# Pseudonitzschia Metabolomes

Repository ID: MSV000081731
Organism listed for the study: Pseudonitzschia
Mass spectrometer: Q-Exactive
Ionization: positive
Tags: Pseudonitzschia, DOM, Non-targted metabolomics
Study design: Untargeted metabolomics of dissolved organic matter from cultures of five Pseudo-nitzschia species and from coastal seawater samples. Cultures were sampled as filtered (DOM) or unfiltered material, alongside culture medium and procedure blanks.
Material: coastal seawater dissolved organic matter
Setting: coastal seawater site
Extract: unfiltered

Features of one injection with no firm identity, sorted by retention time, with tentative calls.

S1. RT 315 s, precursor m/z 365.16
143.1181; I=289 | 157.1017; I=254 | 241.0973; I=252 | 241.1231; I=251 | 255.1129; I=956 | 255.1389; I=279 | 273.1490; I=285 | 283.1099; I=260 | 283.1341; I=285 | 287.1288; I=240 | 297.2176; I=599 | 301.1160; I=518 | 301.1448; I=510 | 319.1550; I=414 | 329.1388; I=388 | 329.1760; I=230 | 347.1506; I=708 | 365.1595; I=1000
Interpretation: By mass alone: 157.1017 C12H13+.

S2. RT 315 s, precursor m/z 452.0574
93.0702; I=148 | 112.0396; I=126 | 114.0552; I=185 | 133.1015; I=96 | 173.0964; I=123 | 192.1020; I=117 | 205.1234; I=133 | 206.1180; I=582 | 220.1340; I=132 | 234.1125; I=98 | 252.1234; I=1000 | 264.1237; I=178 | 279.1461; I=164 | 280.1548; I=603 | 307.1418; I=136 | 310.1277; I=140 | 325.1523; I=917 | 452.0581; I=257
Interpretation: By mass alone: 133.1015 C10H13+, 114.0552 C5H8NO2+, 112.0396 C5H6NO2+, 93.0702 C7H9+.

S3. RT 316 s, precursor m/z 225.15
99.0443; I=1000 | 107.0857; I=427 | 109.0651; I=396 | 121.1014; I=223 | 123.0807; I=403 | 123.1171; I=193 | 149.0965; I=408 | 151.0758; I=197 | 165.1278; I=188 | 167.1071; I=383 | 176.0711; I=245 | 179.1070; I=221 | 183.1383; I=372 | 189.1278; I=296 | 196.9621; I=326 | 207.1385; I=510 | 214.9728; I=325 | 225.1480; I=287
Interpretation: By mass alone: 149.0965 C10H13O+, 123.1171 C9H15+, 121.1014 C9H13+, 107.0857 C8H11+.

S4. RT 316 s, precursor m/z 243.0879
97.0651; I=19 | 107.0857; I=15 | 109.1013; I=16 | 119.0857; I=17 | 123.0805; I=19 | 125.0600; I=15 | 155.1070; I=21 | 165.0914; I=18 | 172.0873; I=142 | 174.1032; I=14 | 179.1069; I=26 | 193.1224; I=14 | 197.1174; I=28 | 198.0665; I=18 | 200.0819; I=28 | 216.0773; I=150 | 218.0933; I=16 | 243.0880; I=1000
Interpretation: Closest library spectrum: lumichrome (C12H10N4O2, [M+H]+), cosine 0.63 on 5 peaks; too weak to name it. By mass alone: 119.0857 C9H11+, 109.1013 C8H13+, 107.0857 C8H11+.

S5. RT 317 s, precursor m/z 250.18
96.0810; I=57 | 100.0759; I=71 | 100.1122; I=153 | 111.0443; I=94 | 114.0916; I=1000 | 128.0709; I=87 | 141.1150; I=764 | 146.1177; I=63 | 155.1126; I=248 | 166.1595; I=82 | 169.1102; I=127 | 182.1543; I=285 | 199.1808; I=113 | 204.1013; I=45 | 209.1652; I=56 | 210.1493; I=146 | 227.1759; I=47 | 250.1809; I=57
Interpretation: By mass alone: 166.1595 C11H20N+, 100.1122 C6H14N+, 96.0810 C6H10N+.

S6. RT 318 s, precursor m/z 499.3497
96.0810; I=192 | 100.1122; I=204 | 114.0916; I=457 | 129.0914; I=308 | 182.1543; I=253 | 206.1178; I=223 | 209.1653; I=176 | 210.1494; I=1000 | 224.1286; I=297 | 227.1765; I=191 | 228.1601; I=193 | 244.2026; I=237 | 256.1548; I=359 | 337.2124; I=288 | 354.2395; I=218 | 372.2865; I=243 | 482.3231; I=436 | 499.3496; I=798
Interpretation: By mass alone: 129.0914 C7H13O2+, 100.1122 C6H14N+, 96.0810 C6H10N+.

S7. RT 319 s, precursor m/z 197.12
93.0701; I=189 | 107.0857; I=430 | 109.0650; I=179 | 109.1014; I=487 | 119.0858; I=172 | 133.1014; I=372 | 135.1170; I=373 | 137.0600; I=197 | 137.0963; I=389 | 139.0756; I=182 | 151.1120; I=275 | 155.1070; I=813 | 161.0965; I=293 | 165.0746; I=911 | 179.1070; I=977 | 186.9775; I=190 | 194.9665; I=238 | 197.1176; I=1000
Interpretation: No annotation.

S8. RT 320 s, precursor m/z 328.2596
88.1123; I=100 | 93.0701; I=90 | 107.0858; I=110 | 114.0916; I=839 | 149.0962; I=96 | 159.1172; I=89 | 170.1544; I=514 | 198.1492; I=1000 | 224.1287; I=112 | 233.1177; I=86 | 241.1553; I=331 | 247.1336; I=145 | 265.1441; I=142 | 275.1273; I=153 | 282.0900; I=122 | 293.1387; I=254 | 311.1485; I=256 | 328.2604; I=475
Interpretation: By mass alone: 107.0858 C8H11+, 93.0701 C7H9+, 88.1123 C5H14N+.

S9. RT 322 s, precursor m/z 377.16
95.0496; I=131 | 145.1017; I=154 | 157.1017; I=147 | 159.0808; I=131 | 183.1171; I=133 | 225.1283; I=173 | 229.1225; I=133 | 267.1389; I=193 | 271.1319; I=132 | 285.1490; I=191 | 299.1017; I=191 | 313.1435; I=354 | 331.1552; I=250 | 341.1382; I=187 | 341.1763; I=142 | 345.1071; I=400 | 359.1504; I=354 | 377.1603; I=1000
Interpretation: By mass alone: 157.1017 C12H13+, 145.1017 C11H13+, 95.0496 C6H7O+.

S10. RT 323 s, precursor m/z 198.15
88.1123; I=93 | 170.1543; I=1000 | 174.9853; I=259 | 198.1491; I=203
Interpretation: By mass alone: 88.1123 C5H14N+.

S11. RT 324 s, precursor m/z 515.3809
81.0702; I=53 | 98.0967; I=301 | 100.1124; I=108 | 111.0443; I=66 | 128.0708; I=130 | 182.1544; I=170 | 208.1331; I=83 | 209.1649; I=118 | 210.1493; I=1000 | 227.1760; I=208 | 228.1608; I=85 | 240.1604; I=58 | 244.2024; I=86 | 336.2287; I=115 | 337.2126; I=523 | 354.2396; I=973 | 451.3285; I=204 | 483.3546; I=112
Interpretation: By mass alone: 100.1124 C6H14N+, 98.0967 C6H12N+, 81.0702 C6H9+.

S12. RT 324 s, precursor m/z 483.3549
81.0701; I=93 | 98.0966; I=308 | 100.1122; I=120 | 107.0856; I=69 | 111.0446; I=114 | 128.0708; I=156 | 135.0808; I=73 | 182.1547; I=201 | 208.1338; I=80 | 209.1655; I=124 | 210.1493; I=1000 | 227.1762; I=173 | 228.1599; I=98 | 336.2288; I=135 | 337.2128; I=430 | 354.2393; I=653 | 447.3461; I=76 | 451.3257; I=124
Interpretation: By mass alone: 135.0808 C9H11O+, 111.0446 C6H7O2+, 107.0856 C8H11+, 100.1122 C6H14N+, 98.0966 C6H12N+, 81.0701 C6H9+.

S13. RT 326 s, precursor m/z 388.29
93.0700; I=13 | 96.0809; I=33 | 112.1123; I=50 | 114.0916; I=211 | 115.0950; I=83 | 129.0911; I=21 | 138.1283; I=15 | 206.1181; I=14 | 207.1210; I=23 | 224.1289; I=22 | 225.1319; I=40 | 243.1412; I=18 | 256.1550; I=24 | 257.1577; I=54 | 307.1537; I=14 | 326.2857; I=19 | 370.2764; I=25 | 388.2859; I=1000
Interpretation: By mass alone: 138.1283 C9H16N+, 112.1123 C7H14N+, 96.0809 C6H10N+, 93.0700 C7H9+.

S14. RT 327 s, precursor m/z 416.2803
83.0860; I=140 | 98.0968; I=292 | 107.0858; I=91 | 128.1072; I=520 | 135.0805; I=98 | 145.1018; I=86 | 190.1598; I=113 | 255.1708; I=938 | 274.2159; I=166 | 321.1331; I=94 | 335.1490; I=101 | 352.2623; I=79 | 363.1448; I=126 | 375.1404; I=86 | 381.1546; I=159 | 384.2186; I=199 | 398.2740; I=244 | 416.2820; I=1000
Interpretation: By mass alone: 145.1018 C11H13+, 107.0858 C8H11+, 98.0968 C6H12N+, 83.0860 C6H11+.

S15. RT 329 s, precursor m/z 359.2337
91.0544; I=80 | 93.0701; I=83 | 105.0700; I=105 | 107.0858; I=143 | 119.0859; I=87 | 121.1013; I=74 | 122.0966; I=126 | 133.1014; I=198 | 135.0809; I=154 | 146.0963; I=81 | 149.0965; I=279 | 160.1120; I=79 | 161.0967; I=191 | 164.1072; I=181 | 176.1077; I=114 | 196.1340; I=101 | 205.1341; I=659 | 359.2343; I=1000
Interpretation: By mass alone: 160.1120 C11H14N+, 149.0965 C10H13O+, 146.0963 C10H12N+, 135.0809 C9H11O+, 133.1014 C10H13+, 122.0966 C8H12N+, 121.1013 C9H13+, 119.0859 C9H11+, 107.0858 C8H11+, 105.0700 C8H9+, 93.0701 C7H9+, 91.0544 C7H7+.

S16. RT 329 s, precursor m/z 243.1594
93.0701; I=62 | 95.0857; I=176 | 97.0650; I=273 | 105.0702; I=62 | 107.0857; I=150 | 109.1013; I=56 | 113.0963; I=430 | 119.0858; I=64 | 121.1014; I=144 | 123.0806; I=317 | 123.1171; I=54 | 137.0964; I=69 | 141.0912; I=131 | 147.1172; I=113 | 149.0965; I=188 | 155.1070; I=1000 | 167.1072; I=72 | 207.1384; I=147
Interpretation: By mass alone: 123.1171 C9H15+, 121.1014 C9H13+, 109.1013 C8H13+, 107.0857 C8H11+, 95.0857 C7H11+, 93.0701 C7H9+.

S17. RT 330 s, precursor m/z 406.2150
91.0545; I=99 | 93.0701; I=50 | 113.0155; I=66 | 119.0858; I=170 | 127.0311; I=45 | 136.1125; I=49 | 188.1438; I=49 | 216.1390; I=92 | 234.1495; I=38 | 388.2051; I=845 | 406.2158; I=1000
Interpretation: By mass alone: 136.1125 C9H14N+, 119.0858 C9H11+, 93.0701 C7H9+, 91.0545 C7H7+.

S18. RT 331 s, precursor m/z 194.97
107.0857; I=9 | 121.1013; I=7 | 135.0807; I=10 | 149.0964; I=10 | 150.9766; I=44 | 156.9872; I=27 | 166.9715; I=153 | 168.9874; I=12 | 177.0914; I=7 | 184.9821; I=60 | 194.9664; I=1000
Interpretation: Likely inorganic or metal-containing ion.

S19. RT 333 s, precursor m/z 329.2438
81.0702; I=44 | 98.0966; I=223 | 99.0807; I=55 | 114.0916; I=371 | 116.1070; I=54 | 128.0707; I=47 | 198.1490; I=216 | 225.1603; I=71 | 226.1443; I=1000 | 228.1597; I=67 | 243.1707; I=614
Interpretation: By mass alone: 98.0966 C6H12N+.

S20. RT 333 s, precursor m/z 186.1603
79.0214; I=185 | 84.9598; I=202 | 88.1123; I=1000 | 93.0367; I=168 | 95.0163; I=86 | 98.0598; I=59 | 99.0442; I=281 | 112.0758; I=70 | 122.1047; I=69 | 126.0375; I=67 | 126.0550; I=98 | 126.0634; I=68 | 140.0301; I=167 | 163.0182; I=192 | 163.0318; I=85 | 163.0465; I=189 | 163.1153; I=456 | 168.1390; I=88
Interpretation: By mass alone: 88.1123 C5H14N+.

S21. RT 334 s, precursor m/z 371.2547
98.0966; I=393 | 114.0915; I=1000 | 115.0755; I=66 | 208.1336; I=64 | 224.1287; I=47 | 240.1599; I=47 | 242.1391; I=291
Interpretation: By mass alone: 98.0966 C6H12N+.

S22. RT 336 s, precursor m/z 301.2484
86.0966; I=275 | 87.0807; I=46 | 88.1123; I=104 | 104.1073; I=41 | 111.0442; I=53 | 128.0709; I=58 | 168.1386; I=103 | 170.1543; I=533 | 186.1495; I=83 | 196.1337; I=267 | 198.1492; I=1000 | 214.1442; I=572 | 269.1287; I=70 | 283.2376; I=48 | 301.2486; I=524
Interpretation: By mass alone: 88.1123 C5H14N+, 86.0966 C5H12N+.

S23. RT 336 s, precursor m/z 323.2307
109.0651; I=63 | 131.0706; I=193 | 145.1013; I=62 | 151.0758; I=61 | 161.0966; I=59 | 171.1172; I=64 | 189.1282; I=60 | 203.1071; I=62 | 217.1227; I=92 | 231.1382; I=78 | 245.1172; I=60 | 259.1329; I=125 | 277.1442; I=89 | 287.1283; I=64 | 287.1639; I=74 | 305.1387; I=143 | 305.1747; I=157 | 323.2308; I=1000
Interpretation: By mass alone: 109.0651 C7H9O+.

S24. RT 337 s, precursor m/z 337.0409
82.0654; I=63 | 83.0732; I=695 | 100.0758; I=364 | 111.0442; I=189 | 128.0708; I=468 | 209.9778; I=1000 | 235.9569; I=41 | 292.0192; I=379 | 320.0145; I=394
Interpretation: By mass alone: 82.0654 C5H8N+.

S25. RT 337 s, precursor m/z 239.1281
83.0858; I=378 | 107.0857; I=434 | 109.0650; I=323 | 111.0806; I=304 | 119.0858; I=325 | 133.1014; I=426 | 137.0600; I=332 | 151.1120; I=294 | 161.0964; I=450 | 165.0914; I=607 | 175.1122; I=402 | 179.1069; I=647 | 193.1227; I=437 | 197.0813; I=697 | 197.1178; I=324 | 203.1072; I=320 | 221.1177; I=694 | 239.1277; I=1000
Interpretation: By mass alone: 133.1014 C10H13+, 119.0858 C9H11+, 107.0857 C8H11+, 83.0858 C6H11+.
